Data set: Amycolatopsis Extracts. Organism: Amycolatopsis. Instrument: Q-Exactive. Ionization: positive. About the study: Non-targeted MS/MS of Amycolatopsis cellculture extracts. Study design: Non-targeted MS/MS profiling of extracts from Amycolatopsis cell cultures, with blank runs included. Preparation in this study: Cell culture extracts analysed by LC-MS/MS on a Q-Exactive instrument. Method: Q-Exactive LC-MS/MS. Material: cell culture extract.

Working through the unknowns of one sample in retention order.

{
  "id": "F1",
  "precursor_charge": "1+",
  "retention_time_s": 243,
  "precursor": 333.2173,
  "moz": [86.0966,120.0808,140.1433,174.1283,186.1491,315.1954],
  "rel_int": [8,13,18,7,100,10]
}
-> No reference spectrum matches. Formula candidates: C19H29N2O3+, score 0.88. If right, neutral C19H28N2O3, [M+H]+. If C19H29N2O3+: fragment formulas: 186.1491 C10H20NO2+, 140.1433 C9H18N+, 120.0808 C8H10N+.

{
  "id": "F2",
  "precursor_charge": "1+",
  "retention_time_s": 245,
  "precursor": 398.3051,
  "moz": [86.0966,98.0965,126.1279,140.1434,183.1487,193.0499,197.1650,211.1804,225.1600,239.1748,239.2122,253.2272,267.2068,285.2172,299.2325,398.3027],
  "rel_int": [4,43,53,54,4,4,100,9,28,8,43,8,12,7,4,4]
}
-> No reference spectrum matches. Formula: undetermined. Low-mass fragments fit 140.1434 C9H18N+, 126.1279 C8H16N+, 98.0965 C6H12N+.

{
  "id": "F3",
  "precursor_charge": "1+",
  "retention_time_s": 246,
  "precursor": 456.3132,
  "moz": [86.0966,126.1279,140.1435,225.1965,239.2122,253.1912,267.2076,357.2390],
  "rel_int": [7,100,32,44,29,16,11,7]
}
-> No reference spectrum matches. Formula: undetermined. Low-mass fragments fit 140.1435 C9H18N+, 126.1279 C8H16N+, 86.0966 C5H12N+.

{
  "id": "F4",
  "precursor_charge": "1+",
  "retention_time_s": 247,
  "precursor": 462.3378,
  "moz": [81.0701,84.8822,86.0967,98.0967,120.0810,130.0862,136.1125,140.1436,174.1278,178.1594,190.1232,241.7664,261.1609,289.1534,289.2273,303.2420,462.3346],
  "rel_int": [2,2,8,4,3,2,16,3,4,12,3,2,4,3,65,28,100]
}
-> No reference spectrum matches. Formula: undetermined. Low-mass fragments fit 174.1278 C12H16N+, 136.1125 C9H14N+, 98.0967 C6H12N+, 86.0967 C5H12N+.

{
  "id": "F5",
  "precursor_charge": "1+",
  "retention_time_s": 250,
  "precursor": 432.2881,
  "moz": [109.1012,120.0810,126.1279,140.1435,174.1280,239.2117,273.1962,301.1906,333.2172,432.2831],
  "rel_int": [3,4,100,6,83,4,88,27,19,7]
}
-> Main product ions: 301.1906 C18H25N2O2+, 273.1962 C17H25N2O+, 174.1280 C12H16N+, 126.1279 C8H16N+. Ion formula probably C24H38N3O4+.

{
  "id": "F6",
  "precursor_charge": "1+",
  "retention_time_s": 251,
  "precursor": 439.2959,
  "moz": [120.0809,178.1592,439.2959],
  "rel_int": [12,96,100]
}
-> Ion formula C27H39N2O3+; adduct and structure open. A better scan would help confirm this.

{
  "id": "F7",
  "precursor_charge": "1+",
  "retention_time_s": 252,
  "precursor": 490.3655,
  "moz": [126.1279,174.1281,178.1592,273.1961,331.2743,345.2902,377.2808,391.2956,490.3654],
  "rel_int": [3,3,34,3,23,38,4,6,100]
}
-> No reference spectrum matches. Formula candidates: C28H48N3O4+, score 0.11. Low-mass fragments fit 174.1281 C12H16N+, 126.1279 C8H16N+.

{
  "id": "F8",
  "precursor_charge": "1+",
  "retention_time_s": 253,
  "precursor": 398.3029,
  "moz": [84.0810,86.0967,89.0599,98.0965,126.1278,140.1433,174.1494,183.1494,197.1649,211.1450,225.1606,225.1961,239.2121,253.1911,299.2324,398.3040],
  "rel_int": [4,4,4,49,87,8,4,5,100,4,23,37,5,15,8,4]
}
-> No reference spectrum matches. Formula candidates: C21H40N3O4+, score 0.11. Low-mass fragments fit 140.1433 C9H18N+, 126.1278 C8H16N+, 98.0965 C6H12N+.

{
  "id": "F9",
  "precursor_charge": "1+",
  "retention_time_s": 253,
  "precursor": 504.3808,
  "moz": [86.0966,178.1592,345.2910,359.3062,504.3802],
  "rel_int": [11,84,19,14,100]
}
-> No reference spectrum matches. Formula candidates: C27H55NO5P+, score 0.36; C29H50N3O4+, score 0.15. Low-mass fragments fit 86.0966 C5H12N+.

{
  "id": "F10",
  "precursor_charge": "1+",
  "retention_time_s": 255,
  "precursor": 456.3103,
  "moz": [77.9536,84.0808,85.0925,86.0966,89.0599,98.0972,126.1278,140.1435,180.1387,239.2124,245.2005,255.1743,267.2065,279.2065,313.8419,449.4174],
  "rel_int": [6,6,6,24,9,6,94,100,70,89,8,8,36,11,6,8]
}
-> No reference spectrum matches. Formula: undetermined. Low-mass fragments fit 140.1435 C9H18N+, 126.1278 C8H16N+, 98.0972 C6H12N+, 89.0599 C4H9O2+, 86.0966 C5H12N+, 84.0808 C5H10N+. Often a marker: 86.0966 (leucine or isoleucine immonium); isomers are possible.

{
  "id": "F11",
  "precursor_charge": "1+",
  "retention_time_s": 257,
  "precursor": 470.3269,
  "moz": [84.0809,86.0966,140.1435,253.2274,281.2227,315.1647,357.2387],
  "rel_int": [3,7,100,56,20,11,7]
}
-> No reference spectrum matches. Formula: undetermined. Low-mass fragments fit 140.1435 C9H18N+, 86.0966 C5H12N+.

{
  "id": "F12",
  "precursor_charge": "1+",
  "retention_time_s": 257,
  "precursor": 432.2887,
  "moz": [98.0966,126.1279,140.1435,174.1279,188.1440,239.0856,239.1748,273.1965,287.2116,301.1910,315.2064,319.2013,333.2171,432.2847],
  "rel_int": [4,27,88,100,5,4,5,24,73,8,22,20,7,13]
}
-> Fragments: 287.2116 C18H27N2O+, 174.1279 C12H16N+, 140.1435 C9H18N+, 126.1279 C8H16N+. Ion formula probably C24H38N3O4+.

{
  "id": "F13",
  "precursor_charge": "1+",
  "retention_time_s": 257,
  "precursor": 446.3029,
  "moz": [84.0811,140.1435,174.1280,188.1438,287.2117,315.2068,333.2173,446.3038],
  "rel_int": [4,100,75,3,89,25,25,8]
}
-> Main product ions: 333.2173 C19H29N2O3+, 315.2068 C19H27N2O2+, 287.2117 C18H27N2O+, 174.1280 C12H16N+, 140.1435 C9H18N+. Ion formula probably C25H40N3O4+. Likely class: Carboxylic acids and derivatives.

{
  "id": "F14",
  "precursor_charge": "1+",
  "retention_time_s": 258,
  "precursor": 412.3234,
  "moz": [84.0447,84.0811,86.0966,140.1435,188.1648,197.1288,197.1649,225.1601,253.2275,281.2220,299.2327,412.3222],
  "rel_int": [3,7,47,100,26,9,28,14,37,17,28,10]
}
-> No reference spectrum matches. Formula: undetermined. Low-mass fragments fit 140.1435 C9H18N+, 86.0966 C5H12N+, 84.0811 C5H10N+. Often a marker: 86.0966 (leucine or isoleucine immonium); isomers are possible.

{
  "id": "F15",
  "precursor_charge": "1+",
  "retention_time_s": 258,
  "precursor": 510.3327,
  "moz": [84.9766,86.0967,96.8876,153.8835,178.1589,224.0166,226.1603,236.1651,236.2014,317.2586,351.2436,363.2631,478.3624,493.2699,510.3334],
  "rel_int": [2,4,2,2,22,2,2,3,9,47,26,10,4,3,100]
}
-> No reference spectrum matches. Formula candidates: C30H44N3O4+, score 0.29. Low-mass fragments fit 86.0967 C5H12N+.

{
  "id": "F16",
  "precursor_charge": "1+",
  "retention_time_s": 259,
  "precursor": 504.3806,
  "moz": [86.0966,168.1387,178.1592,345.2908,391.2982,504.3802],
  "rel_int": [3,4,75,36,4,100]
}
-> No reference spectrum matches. Formula candidates: C29H50N3O4+, score 0.33. Low-mass fragments fit 168.1387 C10H18NO+.
